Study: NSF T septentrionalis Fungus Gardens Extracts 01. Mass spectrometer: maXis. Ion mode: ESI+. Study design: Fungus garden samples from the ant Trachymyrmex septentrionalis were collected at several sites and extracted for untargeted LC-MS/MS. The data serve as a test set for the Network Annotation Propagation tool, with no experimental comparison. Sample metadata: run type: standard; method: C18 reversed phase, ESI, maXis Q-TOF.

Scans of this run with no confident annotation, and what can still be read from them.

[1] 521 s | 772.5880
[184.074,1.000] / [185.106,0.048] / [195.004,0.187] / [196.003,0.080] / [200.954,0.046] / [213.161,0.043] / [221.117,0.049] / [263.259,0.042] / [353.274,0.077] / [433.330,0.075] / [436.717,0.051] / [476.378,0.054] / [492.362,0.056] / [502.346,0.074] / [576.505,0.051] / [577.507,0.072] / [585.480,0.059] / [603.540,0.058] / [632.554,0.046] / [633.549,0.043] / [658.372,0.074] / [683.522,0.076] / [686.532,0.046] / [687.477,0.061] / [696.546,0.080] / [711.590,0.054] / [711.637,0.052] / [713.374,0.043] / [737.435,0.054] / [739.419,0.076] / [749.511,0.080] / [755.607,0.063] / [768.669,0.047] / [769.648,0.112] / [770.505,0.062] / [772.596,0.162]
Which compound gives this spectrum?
Tentative composition C43H83NO8P+. A better scan would help confirm this. (p = 0.81).
Assigned peaks: 184.074 = C5H15NO4P+; 195.004 = C5H8O6P+; 221.117 = C13H17O3+; 433.330 = C27H45O4+

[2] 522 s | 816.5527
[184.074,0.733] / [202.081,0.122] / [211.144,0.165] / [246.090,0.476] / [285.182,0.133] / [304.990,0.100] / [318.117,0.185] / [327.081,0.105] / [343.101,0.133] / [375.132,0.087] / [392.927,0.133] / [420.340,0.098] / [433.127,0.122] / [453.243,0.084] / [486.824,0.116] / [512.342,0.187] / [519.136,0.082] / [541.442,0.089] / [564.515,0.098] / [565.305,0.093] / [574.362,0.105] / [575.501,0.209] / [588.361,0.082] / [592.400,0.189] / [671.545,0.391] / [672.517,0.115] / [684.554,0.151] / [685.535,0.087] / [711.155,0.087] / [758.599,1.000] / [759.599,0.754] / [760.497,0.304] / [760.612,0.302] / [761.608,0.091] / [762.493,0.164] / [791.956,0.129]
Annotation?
Tentative composition C47H79NO8P+.

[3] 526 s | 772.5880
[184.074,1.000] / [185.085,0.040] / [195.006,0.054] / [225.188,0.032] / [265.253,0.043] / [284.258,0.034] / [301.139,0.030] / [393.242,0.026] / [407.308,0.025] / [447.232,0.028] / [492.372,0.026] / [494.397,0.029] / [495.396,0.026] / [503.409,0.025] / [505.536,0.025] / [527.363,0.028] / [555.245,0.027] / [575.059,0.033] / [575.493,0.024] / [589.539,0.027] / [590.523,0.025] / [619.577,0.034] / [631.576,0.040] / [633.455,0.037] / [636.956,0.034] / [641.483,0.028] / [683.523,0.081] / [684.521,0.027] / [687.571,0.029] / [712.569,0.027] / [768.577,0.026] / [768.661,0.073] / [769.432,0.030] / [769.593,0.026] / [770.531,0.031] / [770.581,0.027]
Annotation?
Tentative composition C43H83NO8P+. A better scan would help confirm this. (p = 0.77).
Assigned peaks: 184.074 = C5H15NO4P+; 195.006 = C5H8O6P+; 265.253 = C18H33O+; 631.576 = C38H80O4P+

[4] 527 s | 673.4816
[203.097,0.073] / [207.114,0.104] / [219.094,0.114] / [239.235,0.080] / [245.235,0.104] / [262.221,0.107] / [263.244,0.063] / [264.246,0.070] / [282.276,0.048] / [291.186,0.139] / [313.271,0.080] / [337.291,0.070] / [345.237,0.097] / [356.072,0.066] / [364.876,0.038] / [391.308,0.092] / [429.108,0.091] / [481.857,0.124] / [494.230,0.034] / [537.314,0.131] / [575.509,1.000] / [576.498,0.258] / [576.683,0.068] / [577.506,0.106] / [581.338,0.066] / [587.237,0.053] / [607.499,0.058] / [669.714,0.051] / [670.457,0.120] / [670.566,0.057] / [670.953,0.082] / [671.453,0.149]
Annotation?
Tentative composition C37H70O8P+.

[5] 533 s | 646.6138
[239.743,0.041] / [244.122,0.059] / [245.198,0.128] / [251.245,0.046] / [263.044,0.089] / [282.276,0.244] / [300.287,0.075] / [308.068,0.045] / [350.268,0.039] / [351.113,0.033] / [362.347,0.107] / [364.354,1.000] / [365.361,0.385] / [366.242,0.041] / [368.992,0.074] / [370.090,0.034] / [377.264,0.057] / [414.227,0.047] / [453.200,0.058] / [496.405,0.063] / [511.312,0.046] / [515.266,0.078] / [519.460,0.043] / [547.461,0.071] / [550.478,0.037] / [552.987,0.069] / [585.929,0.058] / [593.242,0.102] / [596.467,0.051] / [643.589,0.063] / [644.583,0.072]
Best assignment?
Tentative composition C42H80NO3+.

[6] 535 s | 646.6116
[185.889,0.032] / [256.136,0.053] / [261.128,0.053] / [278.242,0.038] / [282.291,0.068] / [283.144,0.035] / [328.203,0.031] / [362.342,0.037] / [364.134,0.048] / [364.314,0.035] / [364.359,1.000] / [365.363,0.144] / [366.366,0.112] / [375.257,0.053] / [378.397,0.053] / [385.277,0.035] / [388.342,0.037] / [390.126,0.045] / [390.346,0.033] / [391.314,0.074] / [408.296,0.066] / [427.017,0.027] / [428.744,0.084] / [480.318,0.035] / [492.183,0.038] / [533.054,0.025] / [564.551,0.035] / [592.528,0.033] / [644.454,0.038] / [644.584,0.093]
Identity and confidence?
Tentative composition C42H80NO3+. A better scan would help confirm this.

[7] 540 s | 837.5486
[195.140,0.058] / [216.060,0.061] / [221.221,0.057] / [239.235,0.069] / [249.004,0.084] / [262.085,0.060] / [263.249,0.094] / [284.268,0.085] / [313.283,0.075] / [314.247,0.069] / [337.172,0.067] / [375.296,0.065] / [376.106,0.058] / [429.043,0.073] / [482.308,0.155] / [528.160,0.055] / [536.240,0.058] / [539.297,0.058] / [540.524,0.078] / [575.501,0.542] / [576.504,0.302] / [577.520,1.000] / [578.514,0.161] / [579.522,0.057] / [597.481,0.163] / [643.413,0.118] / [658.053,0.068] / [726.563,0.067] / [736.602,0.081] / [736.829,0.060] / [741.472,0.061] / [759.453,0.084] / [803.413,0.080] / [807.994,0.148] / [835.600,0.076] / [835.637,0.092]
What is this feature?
Likely formula C43H81O13P ([M+H]+, ion C43H82O13P+). Likely class: Glycerophospholipids. (p = 0.74).
Assigned peaks: 539.297 = C25H48O10P+; 575.501 = C37H67O4+; 577.520 = C37H69O4+; 741.472 = C40H70O10P+ loss of C3H12O3

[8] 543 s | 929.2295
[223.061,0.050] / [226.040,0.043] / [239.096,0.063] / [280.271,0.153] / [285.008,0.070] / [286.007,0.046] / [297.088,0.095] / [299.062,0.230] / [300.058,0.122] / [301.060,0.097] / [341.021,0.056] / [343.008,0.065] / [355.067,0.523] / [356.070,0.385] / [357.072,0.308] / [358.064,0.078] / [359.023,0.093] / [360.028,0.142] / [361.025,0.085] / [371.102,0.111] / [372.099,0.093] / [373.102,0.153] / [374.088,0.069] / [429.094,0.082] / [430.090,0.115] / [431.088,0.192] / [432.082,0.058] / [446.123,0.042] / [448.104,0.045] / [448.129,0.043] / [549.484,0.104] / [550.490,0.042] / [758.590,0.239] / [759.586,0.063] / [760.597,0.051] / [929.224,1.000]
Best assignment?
Reads as siloxane background ion. (p = 0.95)

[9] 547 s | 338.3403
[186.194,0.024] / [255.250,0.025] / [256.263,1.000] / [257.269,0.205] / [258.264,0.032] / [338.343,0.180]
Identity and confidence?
Tentative composition C22H44NO+. (p = 0.79).
Chance of each structure for C22H43NO [M+H]+: N-cyclohexylhexadecanamide, CCCCCCCCCCCCCCCC(=O)NC1CCCCC1: 22%; none of these: 78%
Assigned peaks: 256.263 = C16H34NO+ loss of C6H10; 338.343 = C22H44NO+ precursor

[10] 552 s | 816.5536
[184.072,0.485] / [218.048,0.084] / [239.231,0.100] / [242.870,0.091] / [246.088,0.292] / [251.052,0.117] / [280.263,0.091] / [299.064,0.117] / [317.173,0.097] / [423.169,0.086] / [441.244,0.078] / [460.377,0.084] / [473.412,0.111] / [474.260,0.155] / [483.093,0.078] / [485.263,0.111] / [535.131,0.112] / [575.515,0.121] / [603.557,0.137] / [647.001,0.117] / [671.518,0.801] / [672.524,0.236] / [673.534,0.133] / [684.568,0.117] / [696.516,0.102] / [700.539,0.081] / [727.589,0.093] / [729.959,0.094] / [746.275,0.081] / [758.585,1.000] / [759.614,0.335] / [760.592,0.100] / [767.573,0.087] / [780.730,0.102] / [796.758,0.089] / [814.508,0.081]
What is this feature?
Tentative composition C47H79NO8P+.

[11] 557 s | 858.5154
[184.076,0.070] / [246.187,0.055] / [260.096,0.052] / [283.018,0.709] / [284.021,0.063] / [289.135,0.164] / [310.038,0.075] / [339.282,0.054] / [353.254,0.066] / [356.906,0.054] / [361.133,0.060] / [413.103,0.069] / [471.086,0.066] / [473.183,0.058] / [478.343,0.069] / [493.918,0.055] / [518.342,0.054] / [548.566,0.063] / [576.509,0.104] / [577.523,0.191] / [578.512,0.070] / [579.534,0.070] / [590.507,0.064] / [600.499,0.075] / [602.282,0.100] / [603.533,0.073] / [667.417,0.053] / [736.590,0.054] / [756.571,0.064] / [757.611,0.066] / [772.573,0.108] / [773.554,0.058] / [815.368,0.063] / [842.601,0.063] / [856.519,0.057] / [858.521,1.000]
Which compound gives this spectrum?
Likely the lipid PI 34:2 (C43H79O13P, [M+Na]+). The selected precursor is its M+1 isotope peak. (p = 0.83)

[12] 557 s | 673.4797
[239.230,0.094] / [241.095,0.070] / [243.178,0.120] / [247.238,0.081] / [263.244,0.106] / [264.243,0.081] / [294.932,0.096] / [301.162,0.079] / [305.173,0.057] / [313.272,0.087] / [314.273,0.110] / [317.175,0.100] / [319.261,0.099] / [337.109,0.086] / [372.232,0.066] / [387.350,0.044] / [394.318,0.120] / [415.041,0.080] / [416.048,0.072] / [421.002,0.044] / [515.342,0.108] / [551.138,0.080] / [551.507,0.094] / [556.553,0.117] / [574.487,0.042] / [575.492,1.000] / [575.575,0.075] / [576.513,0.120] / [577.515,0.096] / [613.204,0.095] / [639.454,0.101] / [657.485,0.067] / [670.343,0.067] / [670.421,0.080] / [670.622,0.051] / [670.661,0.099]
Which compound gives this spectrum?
Composition C37H70O8P+; not identified further. A better scan would help confirm this.

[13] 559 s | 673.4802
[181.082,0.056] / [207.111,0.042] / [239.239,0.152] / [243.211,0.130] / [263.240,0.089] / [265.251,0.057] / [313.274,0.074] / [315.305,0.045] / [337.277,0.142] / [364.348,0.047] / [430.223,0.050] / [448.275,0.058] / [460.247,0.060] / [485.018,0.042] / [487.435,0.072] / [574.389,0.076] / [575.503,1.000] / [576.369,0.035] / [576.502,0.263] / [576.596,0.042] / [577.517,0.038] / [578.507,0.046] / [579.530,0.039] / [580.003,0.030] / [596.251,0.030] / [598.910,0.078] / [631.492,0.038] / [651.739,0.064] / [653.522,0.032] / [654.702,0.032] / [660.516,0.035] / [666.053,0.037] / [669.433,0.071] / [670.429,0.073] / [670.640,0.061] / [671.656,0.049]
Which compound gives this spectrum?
Likely formula C37H69O8P ([M+H]+, ion C37H70O8P+). Likely class: Glycerophospholipids. (p = 0.99).
Assigned peaks: 243.211 = C18H27+; 313.274 = C19H37O3+; 315.305 = C23H39+; 487.435 = C29H59O5+; 575.503 = C37H67O4+ loss of H3PO4

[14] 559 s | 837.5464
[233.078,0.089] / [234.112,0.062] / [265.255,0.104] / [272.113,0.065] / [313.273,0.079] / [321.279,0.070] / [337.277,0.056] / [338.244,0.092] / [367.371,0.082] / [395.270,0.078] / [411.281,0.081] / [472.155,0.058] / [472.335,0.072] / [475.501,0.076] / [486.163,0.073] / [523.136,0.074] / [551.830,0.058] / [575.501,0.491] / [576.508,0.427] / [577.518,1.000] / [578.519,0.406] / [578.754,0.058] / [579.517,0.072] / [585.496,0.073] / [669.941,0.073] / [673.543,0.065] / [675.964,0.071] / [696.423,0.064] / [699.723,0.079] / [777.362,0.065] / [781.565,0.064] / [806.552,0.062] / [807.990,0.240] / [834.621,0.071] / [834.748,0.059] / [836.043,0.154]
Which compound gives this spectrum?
Likely formula C43H81O13P ([M+H]+, ion C43H82O13P+). Likely class: Glycerophospholipids. (p = 0.74).
Assigned peaks: 233.078 = C6H18O7P+; 313.273 = C19H37O3+; 321.279 = C21H37O2+; 395.270 = C23H40O3P+; 575.501 = C37H67O4+; 576.508 = C37H68O4+•; 577.518 = C37H69O4+; 673.543 = C42H73O6+

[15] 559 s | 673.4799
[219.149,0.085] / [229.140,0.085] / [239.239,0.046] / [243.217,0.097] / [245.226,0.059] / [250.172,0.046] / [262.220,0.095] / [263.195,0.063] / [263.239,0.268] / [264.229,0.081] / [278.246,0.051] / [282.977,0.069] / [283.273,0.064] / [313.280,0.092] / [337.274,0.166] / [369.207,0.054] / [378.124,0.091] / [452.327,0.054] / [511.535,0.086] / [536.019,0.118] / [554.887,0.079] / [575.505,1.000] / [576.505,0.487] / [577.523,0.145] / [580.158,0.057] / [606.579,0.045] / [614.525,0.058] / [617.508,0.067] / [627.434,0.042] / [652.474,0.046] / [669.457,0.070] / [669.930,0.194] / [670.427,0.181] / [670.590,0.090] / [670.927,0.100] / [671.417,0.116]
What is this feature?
Likely formula C37H69O8P ([M+H]+, ion C37H70O8P+).

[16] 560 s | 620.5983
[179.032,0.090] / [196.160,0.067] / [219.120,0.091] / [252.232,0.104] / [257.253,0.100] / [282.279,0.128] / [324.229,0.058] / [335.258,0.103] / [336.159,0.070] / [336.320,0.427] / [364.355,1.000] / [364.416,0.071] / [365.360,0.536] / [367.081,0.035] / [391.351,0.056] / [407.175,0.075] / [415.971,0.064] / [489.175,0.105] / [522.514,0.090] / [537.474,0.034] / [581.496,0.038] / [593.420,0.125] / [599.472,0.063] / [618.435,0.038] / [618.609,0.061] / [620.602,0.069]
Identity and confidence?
Tentative composition C40H78NO3+.
